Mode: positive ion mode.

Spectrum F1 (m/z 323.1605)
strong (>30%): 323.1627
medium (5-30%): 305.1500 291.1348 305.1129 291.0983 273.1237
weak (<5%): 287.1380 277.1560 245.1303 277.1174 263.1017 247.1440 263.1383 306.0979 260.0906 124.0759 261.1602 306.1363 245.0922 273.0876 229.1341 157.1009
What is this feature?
Mass differences fit H2O to 305.1500, CH4O to 291.1348, CH2O2 to 277.1560. Small ions: 157.1009 C12H13+, 124.0759 C7H10NO+. Formula: undetermined. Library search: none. Eluted at 202 s.

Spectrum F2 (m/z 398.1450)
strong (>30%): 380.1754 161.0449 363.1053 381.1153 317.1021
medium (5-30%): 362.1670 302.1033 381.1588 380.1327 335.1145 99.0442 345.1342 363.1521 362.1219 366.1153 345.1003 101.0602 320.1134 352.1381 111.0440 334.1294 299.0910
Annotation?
Best ion formula, uncertain: C18H24NO9+. Eluted at 198 s.

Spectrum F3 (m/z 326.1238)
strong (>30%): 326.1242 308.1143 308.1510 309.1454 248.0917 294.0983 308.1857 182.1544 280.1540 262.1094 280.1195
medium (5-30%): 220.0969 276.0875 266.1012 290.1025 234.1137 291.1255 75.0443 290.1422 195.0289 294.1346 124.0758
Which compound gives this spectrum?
Likely formula C15H19NO7 ([M+H]+, ion C15H20NO7+). Estimated probability 0.86. Eluted at 210 s.
Fragment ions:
- 326.1242: C15H20NO7+ precursor
- 308.1143: C15H18NO6+
- 294.0983: C14H16NO6+
- 290.1025: C15H16NO5+
- 276.0875: C14H14NO5+
- 248.0917: C13H14NO4+
- 234.1137: C13H16NO3+
- 220.0969: C12H14NO3+
- 195.0289: C9H7O5+
- 124.0758: C7H10NO+
- 75.0443: C3H7O2+

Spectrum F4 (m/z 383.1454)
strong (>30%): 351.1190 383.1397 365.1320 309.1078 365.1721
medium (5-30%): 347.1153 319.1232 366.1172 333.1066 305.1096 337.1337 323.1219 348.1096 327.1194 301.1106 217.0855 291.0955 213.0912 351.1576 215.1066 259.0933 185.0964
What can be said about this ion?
Mass differences fit CH4O to 351.1190, H2O + NH3 to 348.1096. Formula: undetermined. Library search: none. Eluted at 206 s.

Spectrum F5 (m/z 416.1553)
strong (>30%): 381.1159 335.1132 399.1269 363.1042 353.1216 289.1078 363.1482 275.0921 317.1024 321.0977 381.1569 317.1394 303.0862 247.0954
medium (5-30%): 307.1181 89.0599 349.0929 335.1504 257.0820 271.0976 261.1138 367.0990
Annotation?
Likely formula C18H22O10 ([M+NH4]+, ion C18H26NO10+). Estimated probability 0.94. Eluted at 215 s.
Fragment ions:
- 349.0929: C17H17O8+
- 335.1132: C17H19O7+
- 321.0977: C16H17O7+
- 317.1024: C17H17O6+
- 307.1181: C16H19O6+
- 303.0862: C16H15O6+
- 289.1078: C16H17O5+
- 275.0921: C15H15O5+
- 271.0976: C16H15O4+
- 257.0820: C15H13O4+
- 89.0599: C4H9O2+

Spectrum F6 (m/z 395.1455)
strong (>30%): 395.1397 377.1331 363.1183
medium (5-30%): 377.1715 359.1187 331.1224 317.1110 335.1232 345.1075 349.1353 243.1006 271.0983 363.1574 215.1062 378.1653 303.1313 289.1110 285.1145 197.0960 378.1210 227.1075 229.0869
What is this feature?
Formula: undetermined. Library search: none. Eluted at 212 s.

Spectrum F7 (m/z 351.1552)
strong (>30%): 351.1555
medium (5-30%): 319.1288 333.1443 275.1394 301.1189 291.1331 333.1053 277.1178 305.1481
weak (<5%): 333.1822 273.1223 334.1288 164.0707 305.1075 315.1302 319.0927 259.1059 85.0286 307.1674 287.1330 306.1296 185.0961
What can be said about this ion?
Best ion formula, uncertain: C17H23N2O6+. Estimated probability 0.85. Eluted at 204 s.
Fragment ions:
- 351.1555: C17H23N2O6+ precursor
- 334.1288: C17H20NO6+
- 333.1443: C17H21N2O5+
- 319.1288: C16H19N2O5+
- 301.1189: C16H17N2O4+
- 277.1178: C14H17N2O4+
- 275.1394: C15H19N2O3+
- 259.1059: C11H17NO6+•
- 185.0961: C13H13O+
- 164.0707: C9H10NO2+
- 85.0286: C4H5O2+

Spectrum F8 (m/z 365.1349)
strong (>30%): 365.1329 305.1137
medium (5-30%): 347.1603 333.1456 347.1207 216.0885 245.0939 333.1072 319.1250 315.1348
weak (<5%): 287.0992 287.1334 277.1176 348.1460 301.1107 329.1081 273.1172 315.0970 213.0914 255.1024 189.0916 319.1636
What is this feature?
Best ion formula, uncertain: C17H21N2O7+. A better scan would help confirm this. Eluted at 205 s.

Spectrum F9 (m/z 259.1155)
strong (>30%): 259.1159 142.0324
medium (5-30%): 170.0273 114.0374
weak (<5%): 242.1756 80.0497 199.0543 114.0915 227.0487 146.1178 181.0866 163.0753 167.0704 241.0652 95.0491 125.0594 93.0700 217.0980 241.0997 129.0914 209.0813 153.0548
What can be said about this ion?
Composition C10H20NaO6+; not identified further. Another ion of the same compound would help confirm this. Eluted at 213 s.

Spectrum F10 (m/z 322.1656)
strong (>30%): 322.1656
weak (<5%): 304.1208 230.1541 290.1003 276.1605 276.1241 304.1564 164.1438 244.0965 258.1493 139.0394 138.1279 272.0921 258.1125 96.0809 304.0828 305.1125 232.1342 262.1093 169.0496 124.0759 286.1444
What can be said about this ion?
Likely formula C17H23NO5 ([M+H]+, ion C17H24NO5+). Estimated probability 0.88. Eluted at 201 s.
Fragment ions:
- 322.1656: C17H24NO5+ precursor
- 286.1444: C17H20NO3+
- 276.1605: C16H22NO3+
- 276.1241: C15H18NO4+
- 258.1493: C16H20NO2+
- 258.1125: C15H16NO3+
- 244.0965: C14H14NO3+
- 232.1342: C14H18NO2+
- 230.1541: C15H20NO+
- 169.0496: C8H9O4+
- 164.1438: C11H18N+
- 139.0394: C7H7O3+
- 138.1279: C9H16N+
- 124.0759: C7H10NO+
- 96.0809: C6H10N+

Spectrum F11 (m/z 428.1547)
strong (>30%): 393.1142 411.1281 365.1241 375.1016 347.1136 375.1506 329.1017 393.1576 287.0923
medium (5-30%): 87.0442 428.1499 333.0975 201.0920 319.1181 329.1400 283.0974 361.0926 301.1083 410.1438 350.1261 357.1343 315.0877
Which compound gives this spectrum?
Composition C19H26NO10+; not identified further. Estimated probability 1.00. Eluted at 216 s.
Fragment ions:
- 411.1281: C19H23O10+
- 410.1438: C19H24NO9+
- 365.1241: C18H21O8+
- 361.0926: C18H17O8+
- 347.1136: C18H19O7+
- 333.0975: C17H17O7+
- 329.1017: C18H17O6+
- 319.1181: C17H19O6+
- 315.0877: C17H15O6+
- 301.1083: C17H17O5+
- 287.0923: C16H15O5+
- 283.0974: C17H15O4+
- 201.0920: C13H13O2+
- 87.0442: C4H7O2+

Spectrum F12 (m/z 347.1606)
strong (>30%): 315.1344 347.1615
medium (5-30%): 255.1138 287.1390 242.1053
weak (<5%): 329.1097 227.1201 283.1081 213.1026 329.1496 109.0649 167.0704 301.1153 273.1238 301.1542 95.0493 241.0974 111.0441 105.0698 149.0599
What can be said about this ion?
[M+H]+ of C18H22N2O5; a weak lead is COc1cc(-c2nc3c(n2O)C(=O)CC(C)(C)C3)cc(OC)c1OC or something close to it. Estimated probability 0.51. Eluted at 200 s.
Fragment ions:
- 347.1615: C18H23N2O5+ precursor
- 315.1344: C17H19N2O4+
- 287.1390: C16H19N2O3+
- 255.1138: C15H15N2O2+

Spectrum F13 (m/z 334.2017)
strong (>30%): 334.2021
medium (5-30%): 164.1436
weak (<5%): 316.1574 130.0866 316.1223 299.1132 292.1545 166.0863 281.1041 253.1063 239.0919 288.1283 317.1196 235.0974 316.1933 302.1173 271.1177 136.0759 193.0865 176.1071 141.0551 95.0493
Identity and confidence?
Best ion formula, uncertain: C19H28NO4+. A better scan would help confirm this. Estimated probability 0.85. Eluted at 203 s.
Ranked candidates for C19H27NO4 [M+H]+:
- Drotebanol, COc1ccc2c(c1OC)C13CCN(C)C(C2)C1(O)CCC(O)C3, p=17%
- CCOc1ccccc1C1C2CCCCC2(O)CCN1C(=O)OC, p=4%
- Methiosetin, CC(O)C1C(=O)C(=C(O)C2C(C)C=CC3CCCCC32)C(=O)N1C, p=3%
- something else, p=76%
Fragment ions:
- 334.2021: C19H28NO4+ precursor
- 292.1545: C16H22NO4+
- 235.0974: C13H15O4+
- 193.0865: C11H13O3+
- 176.1071: C11H14NO+
- 166.0863: C9H12NO2+
- 164.1436: C11H18N+
- 141.0551: C7H9O3+
- 136.0759: C8H10NO+
- 130.0866: C6H12NO2+
- 95.0493: C6H7O+

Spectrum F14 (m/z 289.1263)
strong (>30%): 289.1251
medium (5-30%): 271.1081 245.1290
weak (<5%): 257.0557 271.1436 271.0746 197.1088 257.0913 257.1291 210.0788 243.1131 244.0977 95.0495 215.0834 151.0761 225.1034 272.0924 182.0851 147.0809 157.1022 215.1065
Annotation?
Composition C11H22NaO7+; not identified further. Another ion of the same compound would help confirm this. Eluted at 204 s.

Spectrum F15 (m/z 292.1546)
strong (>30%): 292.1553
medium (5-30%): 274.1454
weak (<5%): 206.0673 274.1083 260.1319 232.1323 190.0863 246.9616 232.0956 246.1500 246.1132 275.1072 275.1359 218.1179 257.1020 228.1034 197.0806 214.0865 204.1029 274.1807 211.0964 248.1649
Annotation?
Composition C16H22NO4+; not identified further. Eluted at 205 s.

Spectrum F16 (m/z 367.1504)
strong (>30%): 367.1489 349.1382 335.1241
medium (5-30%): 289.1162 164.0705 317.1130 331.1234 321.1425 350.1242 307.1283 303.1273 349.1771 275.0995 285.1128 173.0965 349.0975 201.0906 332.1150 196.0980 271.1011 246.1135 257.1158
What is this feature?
Composition C17H23N2O7+; not identified further. Estimated probability 0.97. Eluted at 202 s.
Fragment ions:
- 367.1489: C17H23N2O7+ precursor
- 350.1242: C17H20NO7+
- 335.1241: C16H19N2O6+
- 317.1130: C16H17N2O5+
- 307.1283: C15H19N2O5+
- 289.1162: C12H19NO7+•
- 275.0995: C11H17NO7+•
- 246.1135: C14H16NO3+
- 201.0906: C13H13O2+
- 196.0980: C10H14NO3+
- 173.0965: C12H13O+
- 164.0705: C9H10NO2+

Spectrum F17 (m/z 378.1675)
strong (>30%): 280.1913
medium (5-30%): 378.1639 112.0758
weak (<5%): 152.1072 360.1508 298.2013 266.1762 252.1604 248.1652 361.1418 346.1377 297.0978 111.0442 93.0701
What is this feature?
Mass differences fit H3PO4 to 280.1913. Small ions: 112.0758 C6H10NO+. Tentative formulas, best first: C16H29NO7P+, score 0.09. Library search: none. Eluted at 208 s.

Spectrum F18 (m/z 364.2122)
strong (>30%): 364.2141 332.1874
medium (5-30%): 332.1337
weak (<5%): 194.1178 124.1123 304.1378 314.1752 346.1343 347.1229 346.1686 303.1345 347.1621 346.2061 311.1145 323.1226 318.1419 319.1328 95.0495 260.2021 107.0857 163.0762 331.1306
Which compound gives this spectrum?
Likely formula C20H29NO5 ([M+H]+, ion C20H30NO5+). Estimated probability 0.80. Eluted at 211 s.
Fragment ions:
- 364.2141: C20H30NO5+ precursor
- 332.1874: C19H26NO4+
- 314.1752: C19H24NO3+
- 194.1178: C11H16NO2+
- 124.1123: C8H14N+

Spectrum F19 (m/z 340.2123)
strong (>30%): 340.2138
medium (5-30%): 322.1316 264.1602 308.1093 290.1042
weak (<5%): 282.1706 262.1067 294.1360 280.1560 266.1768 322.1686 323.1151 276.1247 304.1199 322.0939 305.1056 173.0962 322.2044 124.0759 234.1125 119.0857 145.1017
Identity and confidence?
Best ion formula, uncertain: C18H30NO5+. Another ion of the same compound would help confirm this. Eluted at 210 s.

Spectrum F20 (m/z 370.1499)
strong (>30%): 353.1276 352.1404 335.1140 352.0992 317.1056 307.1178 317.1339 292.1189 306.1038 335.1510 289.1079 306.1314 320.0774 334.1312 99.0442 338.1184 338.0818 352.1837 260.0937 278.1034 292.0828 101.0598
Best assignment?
Composition C17H24NO8+; not identified further. A better scan would help confirm this. Estimated probability 0.98. Eluted at 206 s.
Fragment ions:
- 352.1404: C17H22NO7+
- 335.1140: C17H19O7+
- 307.1178: C16H19O6+
- 292.1189: C15H18NO5+
- 292.0828: C14H14NO6+
- 289.1079: C16H17O5+
- 278.1034: C14H16NO5+
- 101.0598: C5H9O2+
- 99.0442: C5H7O2+

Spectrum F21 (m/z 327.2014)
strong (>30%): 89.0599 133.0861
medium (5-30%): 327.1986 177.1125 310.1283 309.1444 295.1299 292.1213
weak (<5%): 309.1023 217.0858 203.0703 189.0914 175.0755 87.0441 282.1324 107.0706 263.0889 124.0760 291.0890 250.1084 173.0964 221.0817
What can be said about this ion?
[M+H]+ of C14H30O8; a weak lead is heptaethylene glycol, OCCOCCOCCOCCOCCOCCOCCO or something close to it. Estimated probability 0.69. Eluted at 199 s.
Ranked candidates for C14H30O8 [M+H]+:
- heptaethylene glycol, OCCOCCOCCOCCOCCOCCOCCO, p=14%
- something else, p=86%
Fragment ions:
- 327.1986: C14H31O8+ precursor
- 177.1125: C8H17O4+
- 133.0861: C6H13O3+
- 89.0599: C4H9O2+

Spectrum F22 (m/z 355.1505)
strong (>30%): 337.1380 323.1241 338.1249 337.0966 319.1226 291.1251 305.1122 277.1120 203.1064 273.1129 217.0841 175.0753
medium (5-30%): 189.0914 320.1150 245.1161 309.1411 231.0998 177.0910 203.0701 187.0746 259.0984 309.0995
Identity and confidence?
Mass differences fit NH3 to 338.1249, CH4O to 323.1241. Formula: undetermined. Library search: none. Eluted at 216 s.

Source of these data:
Source given for the study: environmental samples
Acquired on: Q Exactive
Preparation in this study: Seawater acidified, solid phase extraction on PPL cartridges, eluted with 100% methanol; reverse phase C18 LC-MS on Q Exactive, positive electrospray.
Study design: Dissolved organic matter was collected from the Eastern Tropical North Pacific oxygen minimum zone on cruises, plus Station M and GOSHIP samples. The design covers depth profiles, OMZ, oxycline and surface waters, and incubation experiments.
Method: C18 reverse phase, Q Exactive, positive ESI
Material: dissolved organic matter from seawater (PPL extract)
Extract: solid phase extraction (PPL), methanol
Dataset: Lab ETNP 2017 and 2018
Tags: DOM, marine metabolomes
Repository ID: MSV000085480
